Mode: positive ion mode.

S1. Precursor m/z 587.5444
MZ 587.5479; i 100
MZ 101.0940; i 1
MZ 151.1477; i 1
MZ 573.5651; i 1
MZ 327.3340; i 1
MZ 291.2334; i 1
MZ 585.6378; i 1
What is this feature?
Ion formula C36H72N2NaO2+; adduct and structure open. This ion alone may not settle the call. Retention time: 3.3 min.

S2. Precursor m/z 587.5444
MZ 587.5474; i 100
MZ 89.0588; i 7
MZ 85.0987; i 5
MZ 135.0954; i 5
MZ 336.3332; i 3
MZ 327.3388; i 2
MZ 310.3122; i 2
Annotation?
Ion formula C36H72N2NaO2+; adduct and structure open. This ion alone may not settle the call. Retention time: 3.3 min.

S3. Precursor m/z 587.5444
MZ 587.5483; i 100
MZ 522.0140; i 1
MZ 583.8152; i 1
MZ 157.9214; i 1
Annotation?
Ion formula C36H72N2NaO2+; adduct and structure open. This ion alone may not settle the call. Retention time: 3.4 min.

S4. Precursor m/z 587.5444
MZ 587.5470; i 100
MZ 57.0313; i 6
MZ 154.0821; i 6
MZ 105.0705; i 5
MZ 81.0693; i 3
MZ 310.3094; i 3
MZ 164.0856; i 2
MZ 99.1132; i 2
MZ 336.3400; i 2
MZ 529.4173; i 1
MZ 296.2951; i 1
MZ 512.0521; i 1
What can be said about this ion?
Ion formula C36H72N2NaO2+; adduct and structure open. This ion alone may not settle the call. Confidence 0.97. Retention time: 3.4 min.
Fragment ions: 587.5470 precursor; 310.3094 C20H40NO+; 296.2951 C19H38NO+; 154.0821 C6H13NNaO2+; 105.0705 C8H9+; 81.0693 C6H9+

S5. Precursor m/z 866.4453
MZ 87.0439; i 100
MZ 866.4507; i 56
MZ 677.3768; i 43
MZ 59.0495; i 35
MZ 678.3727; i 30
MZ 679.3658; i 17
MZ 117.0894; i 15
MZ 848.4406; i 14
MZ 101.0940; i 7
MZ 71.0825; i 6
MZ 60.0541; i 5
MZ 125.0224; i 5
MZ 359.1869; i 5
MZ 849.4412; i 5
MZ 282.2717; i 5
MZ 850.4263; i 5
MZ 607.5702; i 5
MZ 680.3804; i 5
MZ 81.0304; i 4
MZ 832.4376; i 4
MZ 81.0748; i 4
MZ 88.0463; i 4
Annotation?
Neutral losses: H2O to 848.4406. Low-mass fragments fit 87.0439 C4H7O2+, 59.0495 C3H7O+. Retention time: 3.4 min.

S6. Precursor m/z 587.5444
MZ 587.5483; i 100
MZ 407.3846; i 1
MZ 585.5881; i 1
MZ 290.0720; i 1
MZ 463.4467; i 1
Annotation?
[M+Na]+ of C36H72N2O2; a weak lead is N-[2-(hexadecanoylamino)ethyl]octadecanamide, CCCCCCCCCCCCCCCCCC(=O)NCCNC(=O)CCCCCCCCCCCCCCC or something close to it. This ion alone may not settle the call. Confidence 0.66. Retention time: 3.4 min.

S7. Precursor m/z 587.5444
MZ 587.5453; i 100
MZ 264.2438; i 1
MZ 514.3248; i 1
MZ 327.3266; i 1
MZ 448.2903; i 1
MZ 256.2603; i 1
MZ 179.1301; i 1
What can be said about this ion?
Ion formula probably C36H72N2NaO2+. This ion alone may not settle the call. Confidence 0.71. Retention time: 3.4 min.
Fragment ions: 587.5453 precursor; 327.3266 C21H43O2+; 256.2603 C16H34NO+

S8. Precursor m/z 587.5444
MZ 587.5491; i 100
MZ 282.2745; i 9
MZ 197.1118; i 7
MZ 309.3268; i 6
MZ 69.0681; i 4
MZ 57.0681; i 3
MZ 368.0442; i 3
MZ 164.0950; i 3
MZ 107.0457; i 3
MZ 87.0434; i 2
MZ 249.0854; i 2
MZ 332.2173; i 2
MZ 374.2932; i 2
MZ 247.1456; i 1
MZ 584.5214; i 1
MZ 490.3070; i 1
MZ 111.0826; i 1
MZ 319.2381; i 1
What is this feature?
Ion formula C36H72N2NaO2+; adduct and structure open. This ion alone may not settle the call. Retention time: 3.4 min.

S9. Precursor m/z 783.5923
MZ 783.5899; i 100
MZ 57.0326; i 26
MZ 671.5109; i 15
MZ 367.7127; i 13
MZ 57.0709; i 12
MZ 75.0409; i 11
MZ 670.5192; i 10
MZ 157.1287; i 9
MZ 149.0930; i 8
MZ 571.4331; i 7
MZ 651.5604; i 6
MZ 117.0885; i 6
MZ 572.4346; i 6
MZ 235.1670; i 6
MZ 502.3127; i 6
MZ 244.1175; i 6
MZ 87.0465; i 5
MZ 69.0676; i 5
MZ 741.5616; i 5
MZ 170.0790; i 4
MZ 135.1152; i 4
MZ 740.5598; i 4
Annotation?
Low-mass fragments fit 57.0709 C4H9+, 57.0326 C3H5O+. Retention time: 3.4 min.

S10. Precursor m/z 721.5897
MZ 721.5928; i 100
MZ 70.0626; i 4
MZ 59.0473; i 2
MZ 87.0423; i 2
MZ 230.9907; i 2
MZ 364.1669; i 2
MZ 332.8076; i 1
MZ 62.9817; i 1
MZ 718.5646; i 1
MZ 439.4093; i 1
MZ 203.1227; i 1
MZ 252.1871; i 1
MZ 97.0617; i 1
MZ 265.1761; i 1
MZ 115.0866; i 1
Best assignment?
Ion formula probably C51H77O2+. This scan alone may not settle the call. Retention time: 3.4 min.

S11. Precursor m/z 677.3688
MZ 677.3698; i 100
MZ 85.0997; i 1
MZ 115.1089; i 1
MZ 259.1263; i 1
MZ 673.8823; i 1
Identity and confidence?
Ion formula probably C41H49N4O5+. This scan alone may not settle the call. Confidence 0.72. Retention time: 3.4 min.
Fragment ions: 677.3698 precursor; 259.1263 C11H19N2O5+; 85.0997 C6H13+

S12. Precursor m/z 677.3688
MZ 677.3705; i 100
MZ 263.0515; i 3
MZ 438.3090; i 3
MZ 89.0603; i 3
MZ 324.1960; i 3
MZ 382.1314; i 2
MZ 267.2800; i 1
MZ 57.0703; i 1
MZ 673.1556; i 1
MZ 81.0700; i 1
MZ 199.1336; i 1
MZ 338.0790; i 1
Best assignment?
Ion formula probably C41H49N4O5+. This scan alone may not settle the call. Confidence 0.67. Retention time: 3.4 min.
Fragment ions: 677.3705 precursor; 438.3090 C27H40N3O2+; 324.1960 C21H26NO2+; 267.2800 C17H35N2+; 199.1336 C11H19O3+; 81.0700 C6H9+; 57.0703 C4H9+

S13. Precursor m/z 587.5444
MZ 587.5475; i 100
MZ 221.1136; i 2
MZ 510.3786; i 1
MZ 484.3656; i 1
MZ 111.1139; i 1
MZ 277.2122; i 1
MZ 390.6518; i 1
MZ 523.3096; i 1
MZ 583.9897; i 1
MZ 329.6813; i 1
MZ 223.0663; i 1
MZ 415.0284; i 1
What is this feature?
Ion formula C36H72N2NaO2+; adduct and structure open. This ion alone may not settle the call. Retention time: 3.5 min.

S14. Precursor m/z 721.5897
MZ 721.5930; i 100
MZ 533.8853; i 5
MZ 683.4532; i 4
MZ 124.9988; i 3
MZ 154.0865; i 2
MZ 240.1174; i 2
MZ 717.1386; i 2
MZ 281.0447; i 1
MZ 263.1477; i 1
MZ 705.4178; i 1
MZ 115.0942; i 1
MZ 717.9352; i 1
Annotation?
Ion formula probably C51H77O2+. This scan alone may not settle the call. Retention time: 3.5 min.

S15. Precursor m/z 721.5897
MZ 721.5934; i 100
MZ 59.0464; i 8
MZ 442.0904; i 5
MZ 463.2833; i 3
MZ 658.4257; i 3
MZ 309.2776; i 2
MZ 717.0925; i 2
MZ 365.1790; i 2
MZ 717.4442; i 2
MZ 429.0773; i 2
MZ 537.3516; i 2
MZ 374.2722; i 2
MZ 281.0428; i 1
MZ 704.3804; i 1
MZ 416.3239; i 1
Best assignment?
Ion formula probably C51H77O2+. This scan alone may not settle the call. Retention time: 3.5 min.

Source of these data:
Organism: Antarctic bacteria
MS platform: Agilent QTOF
Sample metadata: medium: YES; treatment: untreated control
Title: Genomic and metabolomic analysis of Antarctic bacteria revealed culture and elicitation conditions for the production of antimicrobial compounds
